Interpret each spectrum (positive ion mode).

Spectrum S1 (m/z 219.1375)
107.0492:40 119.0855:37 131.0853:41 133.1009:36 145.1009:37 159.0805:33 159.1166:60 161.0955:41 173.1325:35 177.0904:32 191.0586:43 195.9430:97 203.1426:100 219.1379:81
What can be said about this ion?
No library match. No confident formula. Low-mass fragments fit 173.1325 C13H17+, 159.1166 C12H15+, 145.1009 C11H13+, 133.1009 C10H13+, 131.0853 C10H11+, 119.0855 C9H11+, 107.0492 C7H7O+. Retention 192 s.

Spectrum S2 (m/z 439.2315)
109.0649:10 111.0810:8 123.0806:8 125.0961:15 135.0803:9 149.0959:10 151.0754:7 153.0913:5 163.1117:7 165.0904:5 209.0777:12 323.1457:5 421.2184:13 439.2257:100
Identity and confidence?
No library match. No confident formula. Low-mass fragments fit 163.1117 C11H15O+, 153.0913 C9H13O2+, 149.0959 C10H13O+, 135.0803 C9H11O+, 125.0961 C8H13O+, 123.0806 C8H11O+, 111.0810 C7H11O+, 109.0649 C7H9O+. Retention 193 s.

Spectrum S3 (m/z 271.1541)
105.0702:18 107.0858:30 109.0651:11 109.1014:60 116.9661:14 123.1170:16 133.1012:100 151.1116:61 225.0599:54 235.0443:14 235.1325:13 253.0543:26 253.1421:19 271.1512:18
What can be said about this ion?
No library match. No confident formula. Low-mass fragments fit 151.1116 C10H15O+, 133.1012 C10H13+, 123.1170 C9H15+, 109.1014 C8H13+, 109.0651 C7H9O+, 107.0858 C8H11+, 105.0702 C8H9+. Retention 195 s.

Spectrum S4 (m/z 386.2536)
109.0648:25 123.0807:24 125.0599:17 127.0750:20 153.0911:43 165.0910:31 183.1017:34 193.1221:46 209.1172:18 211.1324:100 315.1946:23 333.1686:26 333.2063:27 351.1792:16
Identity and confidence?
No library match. No confident formula. Low-mass fragments fit 125.0599 C7H9O2+, 123.0807 C8H11O+, 109.0648 C7H9O+. Retention 197 s.

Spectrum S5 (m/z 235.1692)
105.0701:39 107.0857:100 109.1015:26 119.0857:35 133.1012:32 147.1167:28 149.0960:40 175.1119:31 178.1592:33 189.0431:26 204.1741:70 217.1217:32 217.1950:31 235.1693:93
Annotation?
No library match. No confident formula. Low-mass fragments fit 149.0960 C10H13O+, 147.1167 C11H15+, 133.1012 C10H13+, 119.0857 C9H11+, 109.1015 C8H13+, 107.0857 C8H11+, 105.0701 C8H9+. Retention 201 s.

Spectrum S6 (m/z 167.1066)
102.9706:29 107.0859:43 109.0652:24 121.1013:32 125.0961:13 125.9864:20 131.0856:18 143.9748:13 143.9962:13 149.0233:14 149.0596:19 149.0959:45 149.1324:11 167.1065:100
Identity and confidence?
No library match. No confident formula. Low-mass fragments fit 149.0959 C10H13O+, 125.0961 C8H13O+, 109.0652 C7H9O+, 107.0859 C8H11+. Retention 203 s.

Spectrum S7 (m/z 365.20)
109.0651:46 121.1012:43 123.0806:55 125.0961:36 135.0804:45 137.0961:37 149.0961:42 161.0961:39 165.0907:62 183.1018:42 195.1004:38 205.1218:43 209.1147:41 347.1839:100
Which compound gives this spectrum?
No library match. No confident formula. Low-mass fragments fit 149.0961 C10H13O+, 137.0961 C9H13O+, 135.0804 C9H11O+, 125.0961 C8H13O+, 123.0806 C8H11O+, 109.0651 C7H9O+. Retention 205 s.

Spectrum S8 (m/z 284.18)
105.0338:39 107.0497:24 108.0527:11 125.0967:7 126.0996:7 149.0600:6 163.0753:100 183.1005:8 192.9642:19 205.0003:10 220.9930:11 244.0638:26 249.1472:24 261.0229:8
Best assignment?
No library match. No confident formula. Low-mass fragments fit 125.0967 C8H13O+, 107.0497 C7H7O+. Retention 208 s.

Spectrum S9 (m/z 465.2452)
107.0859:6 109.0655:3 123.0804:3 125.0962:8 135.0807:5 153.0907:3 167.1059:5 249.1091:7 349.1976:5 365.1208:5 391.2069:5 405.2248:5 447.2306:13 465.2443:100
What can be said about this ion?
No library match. No confident formula. Low-mass fragments fit 135.0807 C9H11O+, 125.0962 C8H13O+, 123.0804 C8H11O+, 107.0859 C8H11+. Retention 222 s.

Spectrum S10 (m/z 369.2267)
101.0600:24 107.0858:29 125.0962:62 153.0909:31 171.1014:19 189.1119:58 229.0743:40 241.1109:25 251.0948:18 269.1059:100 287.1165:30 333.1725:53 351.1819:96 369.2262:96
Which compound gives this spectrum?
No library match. No confident formula. Low-mass fragments fit 171.1014 C9H15O3+, 125.0962 C8H13O+, 107.0858 C8H11+, 101.0600 C5H9O2+. Retention 224 s.

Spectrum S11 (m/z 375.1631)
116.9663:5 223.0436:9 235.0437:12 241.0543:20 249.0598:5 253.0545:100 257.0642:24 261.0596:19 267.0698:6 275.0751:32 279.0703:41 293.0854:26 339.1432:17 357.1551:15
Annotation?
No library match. No confident formula. Retention 226 s.

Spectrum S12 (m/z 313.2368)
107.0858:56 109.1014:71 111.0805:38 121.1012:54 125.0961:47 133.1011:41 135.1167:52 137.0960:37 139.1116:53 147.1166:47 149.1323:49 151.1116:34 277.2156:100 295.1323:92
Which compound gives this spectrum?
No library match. No confident formula. Low-mass fragments fit 151.1116 C10H15O+, 149.1323 C11H17+, 139.1116 C9H15O+, 137.0960 C9H13O+, 135.1167 C10H15+, 125.0961 C8H13O+, 111.0805 C7H11O+, 109.1014 C8H13+, 107.0858 C8H11+. Retention 227 s.

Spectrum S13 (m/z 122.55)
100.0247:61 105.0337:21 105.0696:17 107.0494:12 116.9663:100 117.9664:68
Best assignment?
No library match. No confident formula. Retention 229 s.

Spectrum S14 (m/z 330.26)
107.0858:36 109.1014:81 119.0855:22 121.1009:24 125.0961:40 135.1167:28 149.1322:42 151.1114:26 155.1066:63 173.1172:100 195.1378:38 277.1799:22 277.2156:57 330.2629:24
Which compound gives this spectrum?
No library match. No confident formula. Low-mass fragments fit 125.0961 C8H13O+, 119.0855 C9H11+, 109.1014 C8H13+, 107.0858 C8H11+. Retention 229 s.

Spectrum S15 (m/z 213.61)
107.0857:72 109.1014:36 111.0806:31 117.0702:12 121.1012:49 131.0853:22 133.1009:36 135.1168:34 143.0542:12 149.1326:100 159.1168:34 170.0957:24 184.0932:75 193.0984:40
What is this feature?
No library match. No confident formula. Retention 240 s.

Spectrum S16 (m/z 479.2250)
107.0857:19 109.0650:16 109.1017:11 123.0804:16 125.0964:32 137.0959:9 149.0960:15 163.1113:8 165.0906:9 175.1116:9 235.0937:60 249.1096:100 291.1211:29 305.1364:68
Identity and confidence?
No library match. No confident formula. Low-mass fragments fit 149.0960 C10H13O+, 137.0959 C9H13O+, 125.0964 C8H13O+, 123.0804 C8H11O+, 109.1017 C8H13+, 109.0650 C7H9O+, 107.0857 C8H11+. Retention 244 s.

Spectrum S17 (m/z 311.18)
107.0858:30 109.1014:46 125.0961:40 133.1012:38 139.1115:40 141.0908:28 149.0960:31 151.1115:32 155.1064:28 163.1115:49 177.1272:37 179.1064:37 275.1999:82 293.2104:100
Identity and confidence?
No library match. No confident formula. Low-mass fragments fit 163.1115 C11H15O+, 155.1064 C9H15O2+, 151.1115 C10H15O+, 149.0960 C10H13O+, 141.0908 C8H13O2+, 139.1115 C9H15O+, 133.1012 C10H13+, 125.0961 C8H13O+, 109.1014 C8H13+, 107.0858 C8H11+. Retention 247 s.

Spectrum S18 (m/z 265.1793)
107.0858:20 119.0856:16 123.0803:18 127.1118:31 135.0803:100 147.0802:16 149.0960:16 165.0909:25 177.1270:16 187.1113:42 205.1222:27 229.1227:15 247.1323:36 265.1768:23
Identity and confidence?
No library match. No confident formula. Low-mass fragments fit 149.0960 C10H13O+, 135.0803 C9H11O+, 127.1118 C8H15O+, 123.0803 C8H11O+, 119.0856 C9H11+, 107.0858 C8H11+. Retention 254 s.

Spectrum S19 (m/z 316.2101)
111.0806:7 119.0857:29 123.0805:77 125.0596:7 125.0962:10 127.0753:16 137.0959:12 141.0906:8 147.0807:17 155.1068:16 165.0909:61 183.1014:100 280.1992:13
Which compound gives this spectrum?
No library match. No confident formula. Low-mass fragments fit 155.1068 C9H15O2+, 137.0959 C9H13O+, 127.0753 C7H11O2+, 125.0962 C8H13O+, 125.0596 C7H9O2+, 123.0805 C8H11O+, 119.0857 C9H11+, 111.0806 C7H11O+. Retention 256 s.

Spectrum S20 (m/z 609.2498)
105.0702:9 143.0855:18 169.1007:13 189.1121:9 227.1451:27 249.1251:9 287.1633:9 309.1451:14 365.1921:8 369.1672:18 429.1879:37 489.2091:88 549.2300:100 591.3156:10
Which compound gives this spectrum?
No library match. No confident formula. Low-mass fragments fit 169.1007 C13H13+, 143.0855 C11H11+, 105.0702 C8H9+. Retention 256 s.

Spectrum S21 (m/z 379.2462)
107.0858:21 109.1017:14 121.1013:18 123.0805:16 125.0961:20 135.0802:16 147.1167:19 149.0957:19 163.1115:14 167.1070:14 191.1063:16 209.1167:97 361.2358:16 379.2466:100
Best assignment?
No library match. No confident formula. Low-mass fragments fit 167.1070 C10H15O2+, 163.1115 C11H15O+, 147.1167 C11H15+, 135.0802 C9H11O+, 125.0961 C8H13O+, 123.0805 C8H11O+, 109.1017 C8H13+, 107.0858 C8H11+. Retention 257 s.

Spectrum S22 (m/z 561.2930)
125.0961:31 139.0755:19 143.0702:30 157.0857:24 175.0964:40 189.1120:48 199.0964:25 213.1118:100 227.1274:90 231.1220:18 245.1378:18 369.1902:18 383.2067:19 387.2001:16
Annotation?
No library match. No confident formula. Low-mass fragments fit 157.0857 C8H13O3+, 143.0702 C7H11O3+, 125.0961 C8H13O+. Retention 259 s.

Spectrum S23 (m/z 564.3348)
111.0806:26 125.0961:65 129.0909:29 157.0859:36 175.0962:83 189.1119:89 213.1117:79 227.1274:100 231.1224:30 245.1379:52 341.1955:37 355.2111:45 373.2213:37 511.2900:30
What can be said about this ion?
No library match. No confident formula. Low-mass fragments fit 157.0859 C8H13O3+, 129.0909 C7H13O2+, 125.0961 C8H13O+, 111.0806 C7H11O+. Retention 262 s.

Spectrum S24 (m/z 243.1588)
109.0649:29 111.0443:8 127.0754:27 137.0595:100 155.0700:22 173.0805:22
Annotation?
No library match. No confident formula. Low-mass fragments fit 155.0700 C8H11O3+, 127.0754 C7H11O2+, 111.0443 C6H7O2+, 109.0649 C7H9O+. Retention 263 s.

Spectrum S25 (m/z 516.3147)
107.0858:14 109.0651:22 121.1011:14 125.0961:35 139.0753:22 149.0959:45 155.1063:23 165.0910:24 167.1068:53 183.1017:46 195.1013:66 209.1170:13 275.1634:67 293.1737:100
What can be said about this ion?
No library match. No confident formula. Low-mass fragments fit 155.1063 C9H15O2+, 149.0959 C10H13O+, 125.0961 C8H13O+, 109.0651 C7H9O+, 107.0858 C8H11+. Retention 263 s.

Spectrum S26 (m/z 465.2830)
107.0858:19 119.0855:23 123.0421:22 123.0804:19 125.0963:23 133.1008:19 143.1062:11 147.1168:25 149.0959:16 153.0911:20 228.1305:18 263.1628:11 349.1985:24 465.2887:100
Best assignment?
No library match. No confident formula. Low-mass fragments fit 149.0959 C10H13O+, 147.1168 C11H15+, 133.1008 C10H13+, 125.0963 C8H13O+, 123.0804 C8H11O+, 119.0855 C9H11+, 107.0858 C8H11+. Retention 265 s.

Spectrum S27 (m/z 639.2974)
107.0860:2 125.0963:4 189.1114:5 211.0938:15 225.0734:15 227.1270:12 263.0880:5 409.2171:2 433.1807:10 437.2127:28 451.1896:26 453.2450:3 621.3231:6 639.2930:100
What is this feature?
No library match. No confident formula. Low-mass fragments fit 125.0963 C8H13O+, 107.0860 C8H11+. Retention 265 s.

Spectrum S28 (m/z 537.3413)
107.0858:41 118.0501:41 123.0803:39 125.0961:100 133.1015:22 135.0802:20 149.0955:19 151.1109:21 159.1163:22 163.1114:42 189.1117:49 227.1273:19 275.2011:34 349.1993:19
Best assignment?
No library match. No confident formula. Low-mass fragments fit 163.1114 C11H15O+, 159.1163 C12H15+, 135.0802 C9H11O+, 133.1015 C10H13+, 125.0961 C8H13O+, 123.0803 C8H11O+, 118.0501 C4H8NO3+, 107.0858 C8H11+. Retention 266 s.

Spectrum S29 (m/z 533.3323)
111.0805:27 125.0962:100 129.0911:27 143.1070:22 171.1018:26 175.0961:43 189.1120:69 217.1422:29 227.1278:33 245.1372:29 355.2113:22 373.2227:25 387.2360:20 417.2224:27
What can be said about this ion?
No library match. No confident formula. Low-mass fragments fit 171.1018 C9H15O3+, 143.1070 C8H15O2+, 129.0911 C7H13O2+, 125.0962 C8H13O+, 111.0805 C7H11O+. Retention 267 s.

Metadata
Listed for the study as a whole: Homo sapiens, Felis catus
Instrument: qExactive
Preparation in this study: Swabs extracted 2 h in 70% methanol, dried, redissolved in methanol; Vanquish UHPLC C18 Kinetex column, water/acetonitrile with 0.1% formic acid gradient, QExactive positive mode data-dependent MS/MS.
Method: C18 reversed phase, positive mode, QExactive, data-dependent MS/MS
Extract: 70% methanol swab extract
Data set: Fermentation Festival Samples GNPS
Keywords: Fermentation
